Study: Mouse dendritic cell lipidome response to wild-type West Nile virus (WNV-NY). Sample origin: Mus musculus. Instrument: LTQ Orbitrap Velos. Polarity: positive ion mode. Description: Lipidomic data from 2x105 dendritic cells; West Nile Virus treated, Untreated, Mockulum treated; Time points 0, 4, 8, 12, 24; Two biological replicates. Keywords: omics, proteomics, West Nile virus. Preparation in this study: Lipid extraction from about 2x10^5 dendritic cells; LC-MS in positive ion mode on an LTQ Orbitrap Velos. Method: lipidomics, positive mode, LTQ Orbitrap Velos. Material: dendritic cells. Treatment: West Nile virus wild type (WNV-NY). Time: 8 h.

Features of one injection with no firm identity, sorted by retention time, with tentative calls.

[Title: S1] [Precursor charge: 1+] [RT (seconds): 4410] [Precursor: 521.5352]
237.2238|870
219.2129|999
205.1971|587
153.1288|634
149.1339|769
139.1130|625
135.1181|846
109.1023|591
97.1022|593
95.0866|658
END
Small ions: 153.1288 C10H17O+, 149.1339 C11H17+, 139.1130 C9H15O+, 135.1181 C10H15+, 109.1023 C8H13+, 97.1022 C7H13+, 95.0866 C7H11+. Formula: undetermined. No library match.

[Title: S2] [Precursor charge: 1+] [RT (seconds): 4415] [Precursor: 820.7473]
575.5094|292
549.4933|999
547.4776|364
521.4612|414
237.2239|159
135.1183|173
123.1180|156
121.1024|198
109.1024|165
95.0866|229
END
Small ions: 135.1183 C10H15+, 123.1180 C9H15+, 121.1024 C9H13+, 109.1024 C8H13+, 95.0866 C7H11+. Formula: undetermined. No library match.

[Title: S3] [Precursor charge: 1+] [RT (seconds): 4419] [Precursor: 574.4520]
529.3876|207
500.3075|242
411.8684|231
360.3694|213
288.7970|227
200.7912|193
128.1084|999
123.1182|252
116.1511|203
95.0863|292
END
Small ions: 128.1084 C7H14NO+, 123.1182 C9H15+, 95.0863 C7H11+. Ranked ion formulas (unconfirmed): C32H64NO5S+ 0.10. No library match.

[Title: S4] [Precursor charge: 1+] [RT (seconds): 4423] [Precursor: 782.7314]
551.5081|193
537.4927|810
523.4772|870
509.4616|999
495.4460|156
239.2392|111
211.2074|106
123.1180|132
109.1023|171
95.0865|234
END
Small ions: 123.1180 C9H15+, 109.1023 C8H13+, 95.0865 C7H11+. Formula: undetermined. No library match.

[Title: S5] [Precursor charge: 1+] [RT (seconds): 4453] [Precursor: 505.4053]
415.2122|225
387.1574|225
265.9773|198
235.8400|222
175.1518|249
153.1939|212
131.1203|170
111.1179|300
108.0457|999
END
Small ions: 111.1179 C8H15+, 108.0457 C6H6NO+. Formula: undetermined. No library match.

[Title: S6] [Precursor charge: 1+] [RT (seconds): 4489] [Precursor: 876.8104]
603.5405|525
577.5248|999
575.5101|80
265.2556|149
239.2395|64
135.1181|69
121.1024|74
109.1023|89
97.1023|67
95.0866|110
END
Small ions: 135.1181 C10H15+, 121.1024 C9H13+, 109.1023 C8H13+, 97.1023 C7H13+, 95.0866 C7H11+. Formula: undetermined. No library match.

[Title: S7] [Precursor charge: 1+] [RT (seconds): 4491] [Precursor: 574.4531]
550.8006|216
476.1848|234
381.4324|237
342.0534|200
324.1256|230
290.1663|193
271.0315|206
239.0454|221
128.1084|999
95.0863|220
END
Small ions: 128.1084 C7H14NO+, 95.0863 C7H11+. Formula: undetermined. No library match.

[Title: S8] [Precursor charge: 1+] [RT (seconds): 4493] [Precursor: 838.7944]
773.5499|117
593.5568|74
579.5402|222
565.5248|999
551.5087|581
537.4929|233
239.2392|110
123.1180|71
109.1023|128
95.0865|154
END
Small ions: 123.1180 C9H15+, 109.1023 C8H13+, 95.0865 C7H11+. Formula: undetermined. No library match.

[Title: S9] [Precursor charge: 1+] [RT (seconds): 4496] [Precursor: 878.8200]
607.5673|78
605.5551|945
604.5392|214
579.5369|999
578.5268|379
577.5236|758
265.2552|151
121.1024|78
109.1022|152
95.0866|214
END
Ion formula C55H108NO6+; adduct and structure open.

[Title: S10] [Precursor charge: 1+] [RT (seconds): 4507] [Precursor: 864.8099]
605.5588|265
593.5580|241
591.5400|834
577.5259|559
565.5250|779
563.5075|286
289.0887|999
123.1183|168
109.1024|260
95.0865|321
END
Small ions: 123.1183 C9H15+, 109.1024 C8H13+, 95.0865 C7H11+. Formula: undetermined. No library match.

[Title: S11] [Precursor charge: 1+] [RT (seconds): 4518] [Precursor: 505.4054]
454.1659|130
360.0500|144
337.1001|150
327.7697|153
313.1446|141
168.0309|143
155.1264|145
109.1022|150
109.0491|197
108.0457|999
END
Small ions: 109.1022 C8H13+, 108.0457 C6H6NO+. Formula: undetermined. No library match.

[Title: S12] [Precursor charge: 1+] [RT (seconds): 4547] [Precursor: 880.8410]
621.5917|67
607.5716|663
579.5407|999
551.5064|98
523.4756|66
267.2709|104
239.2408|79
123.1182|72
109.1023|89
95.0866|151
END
Small ions: 123.1182 C9H15+, 109.1023 C8H13+, 95.0866 C7H11+. Formula: undetermined. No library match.

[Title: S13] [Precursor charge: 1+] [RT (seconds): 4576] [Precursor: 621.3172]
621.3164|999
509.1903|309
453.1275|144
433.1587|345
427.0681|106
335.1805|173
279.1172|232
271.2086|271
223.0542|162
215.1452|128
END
Formula: undetermined. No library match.

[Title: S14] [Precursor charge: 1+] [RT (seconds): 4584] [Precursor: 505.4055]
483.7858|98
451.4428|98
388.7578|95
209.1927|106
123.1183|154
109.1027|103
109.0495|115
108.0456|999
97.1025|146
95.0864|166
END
Small ions: 123.1183 C9H15+, 109.1027 C8H13+, 108.0456 C6H6NO+, 97.1025 C7H13+, 95.0864 C7H11+. Formula: undetermined. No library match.

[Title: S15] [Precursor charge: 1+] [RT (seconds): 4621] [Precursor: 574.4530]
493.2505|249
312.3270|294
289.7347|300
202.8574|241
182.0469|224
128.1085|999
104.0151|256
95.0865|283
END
Small ions: 128.1085 C7H14NO+, 95.0865 C7H11+. Formula: undetermined. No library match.
